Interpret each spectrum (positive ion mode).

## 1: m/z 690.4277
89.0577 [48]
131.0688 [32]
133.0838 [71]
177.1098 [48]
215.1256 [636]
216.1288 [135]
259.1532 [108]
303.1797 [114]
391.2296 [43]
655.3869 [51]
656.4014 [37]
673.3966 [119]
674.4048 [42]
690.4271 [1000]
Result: Best ion formula, uncertain: C31H64NO15+. Another ion of the same compound would help confirm this. RT 4.0 min.

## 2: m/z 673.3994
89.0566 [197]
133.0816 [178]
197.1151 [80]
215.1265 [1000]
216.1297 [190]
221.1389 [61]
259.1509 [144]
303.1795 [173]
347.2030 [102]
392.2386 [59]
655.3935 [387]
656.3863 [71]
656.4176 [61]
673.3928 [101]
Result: Best ion formula, uncertain: C31H61O15+. This scan alone may not settle the call. RT 4.0 min.

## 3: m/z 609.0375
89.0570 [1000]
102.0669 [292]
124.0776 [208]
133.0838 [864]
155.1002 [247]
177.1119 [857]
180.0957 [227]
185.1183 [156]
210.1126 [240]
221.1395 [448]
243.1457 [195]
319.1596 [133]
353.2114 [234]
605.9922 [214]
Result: No formula scored well. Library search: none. RT 4.0 min.

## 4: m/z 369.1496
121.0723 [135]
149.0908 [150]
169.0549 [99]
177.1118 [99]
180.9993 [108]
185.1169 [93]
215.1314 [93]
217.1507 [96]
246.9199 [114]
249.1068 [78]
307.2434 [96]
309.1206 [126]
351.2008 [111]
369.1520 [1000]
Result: Best ion formula, uncertain: C16H26NaO8+. This scan alone may not settle the call. RT 4.1 min.

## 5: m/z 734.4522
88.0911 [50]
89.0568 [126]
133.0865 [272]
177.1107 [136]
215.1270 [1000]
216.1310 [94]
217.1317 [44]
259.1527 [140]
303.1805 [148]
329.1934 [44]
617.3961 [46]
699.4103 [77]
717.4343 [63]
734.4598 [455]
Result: C33H68NO16+; most likely C33H64O16 as [M+NH4]+. No structure assigned. RT 4.1 min.
Candidates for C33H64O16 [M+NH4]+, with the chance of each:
O=C(O)CCCCCCCC(=O)OCCOCCOCCOCCOCCOCCOCCOCCOCCOCCOCCOCCO (in silico), p=0.19
not listed, p=0.81
Peak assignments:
734.4598 C33H68NO16+ (precursor)
699.4103 C33H63O15+ loss of H2O + NH3
329.1934 C17H29O6+
303.1805 C15H27O6+
259.1527 C13H23O5+
215.1270 C11H19O4+

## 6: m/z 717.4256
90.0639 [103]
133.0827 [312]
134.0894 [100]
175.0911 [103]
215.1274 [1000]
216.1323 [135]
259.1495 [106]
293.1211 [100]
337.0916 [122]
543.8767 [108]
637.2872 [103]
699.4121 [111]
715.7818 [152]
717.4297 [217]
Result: Best ion formula, uncertain: C33H65O16+. This scan alone may not settle the call. RT 4.1 min.
Peak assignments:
717.4297 C33H65O16+ (precursor)
699.4121 C33H63O15+ loss of H2O
337.0916 C16H17O8+
293.1211 C12H21O8+
215.1274 C11H19O4+

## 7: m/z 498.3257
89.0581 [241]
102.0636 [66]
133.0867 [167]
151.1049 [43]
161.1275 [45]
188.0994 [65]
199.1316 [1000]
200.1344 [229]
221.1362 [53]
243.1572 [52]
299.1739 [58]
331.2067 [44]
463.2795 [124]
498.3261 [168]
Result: Best ion formula, uncertain: C23H48NO10+. This scan alone may not settle the call. RT 4.1 min.
Peak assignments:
498.3261 C23H48NO10+ (precursor)
243.1572 C13H23O4+
199.1316 C11H19O3+

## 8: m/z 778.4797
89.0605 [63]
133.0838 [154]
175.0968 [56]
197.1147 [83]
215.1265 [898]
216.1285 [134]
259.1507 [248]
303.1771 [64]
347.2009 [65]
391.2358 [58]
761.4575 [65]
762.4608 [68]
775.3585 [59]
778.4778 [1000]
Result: C35H72NO17+; most likely C35H68O17 as [M+NH4]+. No structure assigned. This scan alone may not settle the call. RT 4.1 min.
Candidates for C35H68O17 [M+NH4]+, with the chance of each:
O=C(O)CCCCCCCC(=O)OCCOCCOCCOCCOCCOCCOCCOCCOCCOCCOCCOCCOCCO (in silico), p=0.17
not listed, p=0.83
Peak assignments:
778.4778 C35H72NO17+ (precursor)
347.2009 C24H27O2+
215.1265 C11H19O4+
175.0968 C8H15O4+
89.0605 C4H9O2+

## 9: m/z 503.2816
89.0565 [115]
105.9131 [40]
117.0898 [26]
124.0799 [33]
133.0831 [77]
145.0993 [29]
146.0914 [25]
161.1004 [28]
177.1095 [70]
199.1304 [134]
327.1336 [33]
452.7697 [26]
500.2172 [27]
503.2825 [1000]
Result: Best ion formula, uncertain: C23H44NaO10+. Another ion of the same compound would help confirm this. RT 4.1 min.

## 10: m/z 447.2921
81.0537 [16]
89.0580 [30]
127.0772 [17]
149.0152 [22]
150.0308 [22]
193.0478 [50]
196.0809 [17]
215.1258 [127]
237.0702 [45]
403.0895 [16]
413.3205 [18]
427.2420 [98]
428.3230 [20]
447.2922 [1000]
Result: Best ion formula, uncertain: C21H44NaO8+. Another ion of the same compound would help confirm this. RT 4.1 min.

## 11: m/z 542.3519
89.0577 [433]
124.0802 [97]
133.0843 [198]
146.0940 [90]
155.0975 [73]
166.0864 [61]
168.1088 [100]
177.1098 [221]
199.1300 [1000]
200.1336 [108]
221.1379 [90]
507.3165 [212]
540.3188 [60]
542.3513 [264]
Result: Best ion formula, uncertain: C25H52NO11+. This scan alone may not settle the call. Some main peaks are unassigned, so the spectrum may be mixed. RT 4.1 min.

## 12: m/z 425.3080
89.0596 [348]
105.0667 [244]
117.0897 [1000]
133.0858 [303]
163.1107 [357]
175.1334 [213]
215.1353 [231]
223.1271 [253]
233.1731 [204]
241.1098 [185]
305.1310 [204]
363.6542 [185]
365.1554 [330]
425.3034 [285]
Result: Best ion formula, uncertain: C21H45O8+. This scan alone may not settle the call. RT 4.1 min.

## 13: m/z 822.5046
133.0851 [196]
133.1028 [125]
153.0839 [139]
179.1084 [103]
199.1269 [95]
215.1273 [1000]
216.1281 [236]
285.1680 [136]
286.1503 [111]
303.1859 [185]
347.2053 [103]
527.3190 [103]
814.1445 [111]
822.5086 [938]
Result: C37H76NO18+; most likely C37H72O18 as [M+NH4]+. No structure assigned. This scan alone may not settle the call. RT 4.1 min.
Candidates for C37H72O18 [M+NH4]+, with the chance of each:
O=C(O)CCCCCCCC(=O)OCCOCCOCCOCCOCCOCCOCCOCCOCCOCCOCCOCCOCCOCCO (in silico), p=0.14
not listed, p=0.86
Peak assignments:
822.5086 C37H76NO18+ (precursor)
347.2053 C17H31O7+
286.1503 C10H24NO8+
285.1680 C15H25O5+
215.1273 C11H19O4+

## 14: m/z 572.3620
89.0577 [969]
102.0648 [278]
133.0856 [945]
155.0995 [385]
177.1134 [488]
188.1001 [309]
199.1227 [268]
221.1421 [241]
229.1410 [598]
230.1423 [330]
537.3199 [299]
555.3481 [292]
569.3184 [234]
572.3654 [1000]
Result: Best ion formula, uncertain: C26H54NO12+. This scan alone may not settle the call. Some main peaks are unassigned, so the spectrum may be mixed. RT 4.2 min.

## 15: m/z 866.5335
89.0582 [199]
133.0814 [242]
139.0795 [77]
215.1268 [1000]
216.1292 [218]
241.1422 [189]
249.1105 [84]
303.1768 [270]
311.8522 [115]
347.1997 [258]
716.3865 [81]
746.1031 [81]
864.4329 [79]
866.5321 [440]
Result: C39H80NO19+; most likely C39H76O19 as [M+NH4]+. No structure assigned. This scan alone may not settle the call. RT 4.2 min.
Candidates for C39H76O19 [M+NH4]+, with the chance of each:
O=C(O)CCCCCCCC(=O)OCCOCCOCCOCCOCCOCCOCCOCCOCCOCCOCCOCCOCCOCCOCCO (in silico), p=0.17
not listed, p=0.83
Peak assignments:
866.5321 C39H80NO19+ (precursor)
347.1997 C24H27O2+
249.1105 C14H17O4+
241.1422 C13H21O4+
215.1268 C11H19O4+

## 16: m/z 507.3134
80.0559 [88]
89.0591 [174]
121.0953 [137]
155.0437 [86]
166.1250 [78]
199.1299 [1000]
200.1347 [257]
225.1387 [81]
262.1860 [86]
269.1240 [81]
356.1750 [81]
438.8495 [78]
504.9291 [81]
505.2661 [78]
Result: By mass alone: 89.0591 C4H9O2+. Commonly read as 89.0591 (polyethylene glycol unit), though other structures fit. No formula scored well. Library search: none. RT 4.2 min.

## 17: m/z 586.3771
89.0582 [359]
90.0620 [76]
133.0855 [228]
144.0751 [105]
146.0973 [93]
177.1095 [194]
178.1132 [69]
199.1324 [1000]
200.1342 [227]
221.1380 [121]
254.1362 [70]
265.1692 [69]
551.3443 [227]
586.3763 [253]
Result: C27H56NO12+; most likely C27H52O12 as [M+NH4]+. No structure assigned. This scan alone may not settle the call. RT 4.2 min.
Peak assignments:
586.3763 C27H56NO12+ (precursor)
551.3443 C27H51O11+ loss of H2O + NH3
221.1380 C10H21O5+
199.1324 C11H19O3+

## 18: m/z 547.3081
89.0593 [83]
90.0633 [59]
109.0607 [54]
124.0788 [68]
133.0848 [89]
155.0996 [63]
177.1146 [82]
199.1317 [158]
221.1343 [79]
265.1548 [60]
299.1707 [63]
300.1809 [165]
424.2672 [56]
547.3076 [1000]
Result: Best ion formula, uncertain: C27H47O11+. This scan alone may not settle the call. RT 4.2 min.

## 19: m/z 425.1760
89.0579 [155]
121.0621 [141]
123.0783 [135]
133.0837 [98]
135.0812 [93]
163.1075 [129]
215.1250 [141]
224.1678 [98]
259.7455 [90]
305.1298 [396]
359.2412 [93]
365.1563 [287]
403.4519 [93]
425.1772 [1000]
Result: No formula scored well. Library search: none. RT 4.2 min.

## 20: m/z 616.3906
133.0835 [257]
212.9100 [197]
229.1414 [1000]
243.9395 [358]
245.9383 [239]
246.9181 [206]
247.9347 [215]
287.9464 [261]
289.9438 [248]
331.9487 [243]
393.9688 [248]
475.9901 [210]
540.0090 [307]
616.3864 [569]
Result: Best ion formula, uncertain: C28H58NO13+. This scan alone may not settle the call. Some main peaks are unassigned, so the spectrum may be mixed. RT 4.2 min.

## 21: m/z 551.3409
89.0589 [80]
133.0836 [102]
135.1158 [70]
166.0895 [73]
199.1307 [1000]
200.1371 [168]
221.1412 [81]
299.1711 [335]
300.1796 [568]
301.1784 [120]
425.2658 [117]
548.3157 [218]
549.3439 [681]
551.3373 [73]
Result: By mass alone: 135.1158 C10H15+, 89.0589 C4H9O2+. No formula scored well. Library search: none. RT 4.2 min.

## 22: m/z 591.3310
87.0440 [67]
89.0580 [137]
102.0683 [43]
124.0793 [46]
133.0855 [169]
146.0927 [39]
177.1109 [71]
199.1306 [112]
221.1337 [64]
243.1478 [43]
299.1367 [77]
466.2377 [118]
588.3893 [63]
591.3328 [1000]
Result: By mass alone: 87.0440 C4H7O2+. No formula scored well. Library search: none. RT 4.2 min.

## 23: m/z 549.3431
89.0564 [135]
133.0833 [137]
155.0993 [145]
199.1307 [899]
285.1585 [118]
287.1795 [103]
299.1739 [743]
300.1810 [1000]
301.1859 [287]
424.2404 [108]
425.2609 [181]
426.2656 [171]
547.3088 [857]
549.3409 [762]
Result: C32H45N4O4+; most likely C32H44N4O4 as [M+H]+. No structure assigned. Class: Tetrapyrroles and derivatives. This scan alone may not settle the call. RT 4.2 min.
Peak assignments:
549.3409 C32H45N4O4+ (precursor)
424.2404 C30H32O2+•
300.1810 C18H24N2O2+•
299.1739 C18H23N2O2+
287.1795 C22H23+
285.1585 C17H21N2O2+

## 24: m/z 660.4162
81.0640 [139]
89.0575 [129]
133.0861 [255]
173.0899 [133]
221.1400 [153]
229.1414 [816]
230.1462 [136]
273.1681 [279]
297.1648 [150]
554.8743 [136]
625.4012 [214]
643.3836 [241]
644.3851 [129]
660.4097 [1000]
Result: No formula scored well. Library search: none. RT 4.2 min.

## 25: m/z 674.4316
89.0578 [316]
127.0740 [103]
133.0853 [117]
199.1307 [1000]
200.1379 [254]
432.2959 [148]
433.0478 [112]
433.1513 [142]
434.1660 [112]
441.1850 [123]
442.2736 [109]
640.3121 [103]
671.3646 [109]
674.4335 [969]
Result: Best ion formula, uncertain: C31H64NO14+. This scan alone may not settle the call. Some main peaks are unassigned, so the spectrum may be mixed. RT 4.2 min.

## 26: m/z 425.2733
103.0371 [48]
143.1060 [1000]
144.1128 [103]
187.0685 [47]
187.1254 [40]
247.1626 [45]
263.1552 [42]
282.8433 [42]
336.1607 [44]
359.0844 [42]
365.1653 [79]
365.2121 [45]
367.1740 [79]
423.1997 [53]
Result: Best ion formula, uncertain: C20H41O9+. This scan alone may not settle the call. RT 4.3 min.
Peak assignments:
143.1060 C8H15O2+

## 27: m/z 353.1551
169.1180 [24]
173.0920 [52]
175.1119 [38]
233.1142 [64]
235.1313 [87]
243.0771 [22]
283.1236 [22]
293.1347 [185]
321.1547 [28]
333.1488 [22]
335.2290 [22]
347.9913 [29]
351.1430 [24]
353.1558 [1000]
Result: Best ion formula, uncertain: C16H26NaO7+. This scan alone may not settle the call. RT 4.3 min.
Peak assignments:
353.1558 C16H26NaO7+ (precursor)
293.1347 C14H22NaO5+ loss of C2H4O2
233.1142 C12H18NaO3+
175.1119 C12H15O+

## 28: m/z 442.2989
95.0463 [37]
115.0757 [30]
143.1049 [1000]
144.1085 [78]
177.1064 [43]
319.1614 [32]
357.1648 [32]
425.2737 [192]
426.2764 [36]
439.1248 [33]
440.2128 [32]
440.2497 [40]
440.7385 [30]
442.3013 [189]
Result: Best ion formula, uncertain: C20H44NO9+. Another ion of the same compound would help confirm this. Some main peaks are unassigned, so the spectrum may be mixed. RT 4.3 min.

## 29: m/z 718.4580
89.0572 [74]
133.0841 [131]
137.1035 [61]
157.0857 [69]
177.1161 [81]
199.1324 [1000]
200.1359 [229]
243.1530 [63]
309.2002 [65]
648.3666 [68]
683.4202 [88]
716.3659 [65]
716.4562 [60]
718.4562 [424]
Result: Best ion formula, uncertain: C33H68NO15+. This scan alone may not settle the call. RT 4.3 min.
Peak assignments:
718.4562 C33H68NO15+ (precursor)
683.4202 C33H63O14+ loss of H2O + NH3
199.1324 C11H19O3+
157.0857 C8H13O3+

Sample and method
Sample origin: Homo sapiens
Instrument: maXis
Study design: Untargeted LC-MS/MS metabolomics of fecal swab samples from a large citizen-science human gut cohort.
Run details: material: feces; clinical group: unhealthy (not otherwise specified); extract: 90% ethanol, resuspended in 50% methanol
Study: AmericanGut3K dataset
Tags: Fecal
